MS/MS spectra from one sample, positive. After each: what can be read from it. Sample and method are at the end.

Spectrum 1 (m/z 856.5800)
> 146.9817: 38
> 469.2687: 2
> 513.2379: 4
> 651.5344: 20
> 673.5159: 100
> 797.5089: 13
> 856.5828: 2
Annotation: Tentatively the lipid PC 40:6 (C48H84NO8P, [M+Na]+). Estimated probability 0.61. Elutes at 20.1 min.
Annotated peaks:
146.9817 = C2H5NaO4P+
513.2379 = C27H39NaO6P+
797.5089 = C45H75NaO8P+
856.5828 = C48H84NNaO8P+ (precursor)

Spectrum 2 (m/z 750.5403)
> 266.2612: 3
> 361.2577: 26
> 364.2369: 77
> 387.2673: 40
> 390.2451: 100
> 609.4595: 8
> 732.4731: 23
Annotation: Best ion formula, uncertain: C43H77NO7P+. This scan alone may not settle the call. Elutes at 20.2 min.

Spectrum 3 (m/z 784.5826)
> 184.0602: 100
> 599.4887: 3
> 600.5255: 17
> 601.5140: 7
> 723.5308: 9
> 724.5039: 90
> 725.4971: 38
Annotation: Tentatively the lipid PC 36:3 (C44H82NO8P, [M+H]+). This scan alone may not settle the call. Estimated probability 0.66. Elutes at 20.2 min.
Annotated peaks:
184.0602 = C8H10NO4+
723.5308 = C42H76O7P+
724.5039 = C41H73O8P+•

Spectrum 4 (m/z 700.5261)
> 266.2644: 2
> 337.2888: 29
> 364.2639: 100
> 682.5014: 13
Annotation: Best ion formula, uncertain: C39H75NO7P+. Class: Glycerophospholipids. Estimated probability 0.81. Elutes at 20.4 min.
Annotated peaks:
337.2888 = C25H37+
364.2639 = C25H34NO+

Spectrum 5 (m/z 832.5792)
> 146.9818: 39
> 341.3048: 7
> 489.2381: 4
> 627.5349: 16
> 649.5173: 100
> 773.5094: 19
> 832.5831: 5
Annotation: Tentatively the lipid PC 38:4 (C46H84NO8P, [M+Na]+). Estimated probability 0.50. Elutes at 20.6 min.
Annotated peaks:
146.9818 = C2H5NaO4P+
341.3048 = C21H41O3+
489.2381 = C25H39NaO6P+
627.5349 = C41H71O4+
773.5094 = C43H75NaO8P+
832.5831 = C46H84NNaO8P+ (precursor)

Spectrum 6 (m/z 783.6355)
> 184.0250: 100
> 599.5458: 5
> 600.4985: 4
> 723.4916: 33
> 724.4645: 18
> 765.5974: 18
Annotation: Best ion formula, uncertain: C45H88N2O6P+. This scan alone may not settle the call. Elutes at 20.6 min.

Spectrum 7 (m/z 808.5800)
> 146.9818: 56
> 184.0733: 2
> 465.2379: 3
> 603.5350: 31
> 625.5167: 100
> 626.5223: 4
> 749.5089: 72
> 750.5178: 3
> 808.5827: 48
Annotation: Composition C44H84NNaO8P+; not identified further. Class: Glycerophospholipids. Estimated probability 0.95. Elutes at 20.7 min.
Annotated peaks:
146.9818 = C2H5NaO4P+
603.5350 = C39H71O4+
749.5089 = C41H75NaO8P+
808.5827 = C44H84NNaO8P+ (precursor)

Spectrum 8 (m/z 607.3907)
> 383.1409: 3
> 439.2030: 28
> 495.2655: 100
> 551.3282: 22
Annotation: Ion C38H56O4P+, likely [M+H]+ of C38H55O4P; structure open. Estimated probability 0.88. Elutes at 21.1 min.
Annotated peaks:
439.2030 = C26H32O4P+
495.2655 = C30H40O4P+
551.3282 = C34H48O4P+
Structure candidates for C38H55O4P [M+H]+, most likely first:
CC(C)(C)c1ccc(OP(=O)(Oc2ccc(C(C)(C)C)cc2C(C)(C)C)Oc2ccc(C(C)(C)C)cc2C(C)(C)C)cc1 (in silico): 0.16
(2-tert-butylphenyl) bis(2,4-ditert-butylphenyl) phosphate, CC(C)(C)c1ccc(OP(=O)(Oc2ccccc2C(C)(C)C)Oc2ccc(C(C)(C)C)cc2C(C)(C)C)c(C(C)(C)C)c1: 0.04
other: 0.80

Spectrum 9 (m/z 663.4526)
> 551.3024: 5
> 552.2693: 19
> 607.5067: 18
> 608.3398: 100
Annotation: Composition C42H64O4P+; not identified further. This scan alone may not settle the call. Some main peaks are unassigned, so the spectrum may be mixed. Elutes at 21.1 min.

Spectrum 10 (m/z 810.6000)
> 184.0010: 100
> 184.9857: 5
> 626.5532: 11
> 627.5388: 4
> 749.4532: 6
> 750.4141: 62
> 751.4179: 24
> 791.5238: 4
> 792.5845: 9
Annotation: Tentatively the lipid PC 38:4 (C46H84NO8P, [M+H]+). Estimated probability 0.56. Elutes at 21.1 min.
Annotated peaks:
184.0010 = C3H7NO6P+

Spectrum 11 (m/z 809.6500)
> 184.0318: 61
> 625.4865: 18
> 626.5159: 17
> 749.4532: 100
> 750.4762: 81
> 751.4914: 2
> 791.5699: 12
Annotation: Best ion formula, uncertain: C47H90N2O6P+. This scan alone may not settle the call. Some main peaks are unassigned, so the spectrum may be mixed. Elutes at 21.2 min.

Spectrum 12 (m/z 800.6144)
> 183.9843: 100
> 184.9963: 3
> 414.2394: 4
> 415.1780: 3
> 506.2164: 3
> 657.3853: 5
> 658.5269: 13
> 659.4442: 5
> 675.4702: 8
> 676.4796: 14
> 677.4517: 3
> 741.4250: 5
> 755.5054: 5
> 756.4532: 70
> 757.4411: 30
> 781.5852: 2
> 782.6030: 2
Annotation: Best ion formula, uncertain: C45H87NO8P+. Some main peaks are unassigned, so the spectrum may be mixed. Elutes at 21.4 min.

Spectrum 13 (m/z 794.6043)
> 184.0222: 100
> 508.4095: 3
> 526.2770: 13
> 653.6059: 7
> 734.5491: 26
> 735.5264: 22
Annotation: Best ion formula, uncertain: C46H85NO7P+. This scan alone may not settle the call. Elutes at 21.5 min.

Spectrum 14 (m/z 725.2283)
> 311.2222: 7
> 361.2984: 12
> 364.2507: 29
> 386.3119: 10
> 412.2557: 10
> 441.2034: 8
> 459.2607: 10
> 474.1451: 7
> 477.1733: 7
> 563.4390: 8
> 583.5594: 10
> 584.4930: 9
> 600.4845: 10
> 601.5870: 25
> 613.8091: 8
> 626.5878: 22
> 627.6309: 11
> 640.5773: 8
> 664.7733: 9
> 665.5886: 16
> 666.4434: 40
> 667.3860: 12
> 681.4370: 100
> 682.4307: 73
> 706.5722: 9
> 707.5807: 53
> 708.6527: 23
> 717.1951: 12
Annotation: Best ion formula, uncertain: C33H41O18+. This scan alone may not settle the call. Some main peaks are unassigned, so the spectrum may be mixed. Elutes at 21.6 min.

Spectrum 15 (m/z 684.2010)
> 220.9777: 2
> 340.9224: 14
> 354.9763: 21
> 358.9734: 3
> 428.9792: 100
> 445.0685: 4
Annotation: Reads as siloxane background ion. This scan alone may not settle the call. Estimated probability 0.93. Elutes at 21.6 min.

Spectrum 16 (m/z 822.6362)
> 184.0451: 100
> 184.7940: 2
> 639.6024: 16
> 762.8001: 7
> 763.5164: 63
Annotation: Best ion formula, uncertain: C48H89NO7P+. This scan alone may not settle the call. Elutes at 21.6 min.

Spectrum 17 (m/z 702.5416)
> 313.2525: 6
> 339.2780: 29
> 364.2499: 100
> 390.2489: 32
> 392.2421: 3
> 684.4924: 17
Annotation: Best ion formula, uncertain: C39H77NO7P+. This scan alone may not settle the call. Elutes at 21.7 min.

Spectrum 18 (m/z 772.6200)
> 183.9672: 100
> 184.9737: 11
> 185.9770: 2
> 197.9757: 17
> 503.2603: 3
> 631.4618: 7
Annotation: Best ion formula, uncertain: C44H87NO7P+. This scan alone may not settle the call. Some main peaks are unassigned, so the spectrum may be mixed. Elutes at 21.7 min.

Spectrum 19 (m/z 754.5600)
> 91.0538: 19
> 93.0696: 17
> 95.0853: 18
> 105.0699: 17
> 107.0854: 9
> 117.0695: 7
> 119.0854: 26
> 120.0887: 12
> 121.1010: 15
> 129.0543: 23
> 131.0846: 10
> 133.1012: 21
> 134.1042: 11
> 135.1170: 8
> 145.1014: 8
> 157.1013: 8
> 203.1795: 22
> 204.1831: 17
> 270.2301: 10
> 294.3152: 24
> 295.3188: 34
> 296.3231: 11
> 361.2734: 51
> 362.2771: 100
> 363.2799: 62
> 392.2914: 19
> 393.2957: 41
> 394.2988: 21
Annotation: By mass alone: 157.1013 C12H13+, 145.1014 C11H13+, 135.1170 C10H15+, 133.1012 C10H13+, 129.0543 C6H9O3+, 121.1010 C9H13+, 119.0854 C9H11+, 117.0695 C9H9+, 107.0854 C8H11+, 105.0699 C8H9+, 95.0853 C7H11+, 93.0696 C7H9+, 91.0538 C7H7+. Commonly read as 91.0538 (benzyl or tropylium), though other structures fit. Elutes at 21.8 min.

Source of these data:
Sample origin: Homo sapiens
Acquired on: LTQ Velos ETD
Preparation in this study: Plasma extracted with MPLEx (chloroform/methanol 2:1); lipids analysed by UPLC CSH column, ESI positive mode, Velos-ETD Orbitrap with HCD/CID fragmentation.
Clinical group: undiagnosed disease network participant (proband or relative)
Material: blood plasma
Method: LC-MS/MS lipidomics, positive mode
Data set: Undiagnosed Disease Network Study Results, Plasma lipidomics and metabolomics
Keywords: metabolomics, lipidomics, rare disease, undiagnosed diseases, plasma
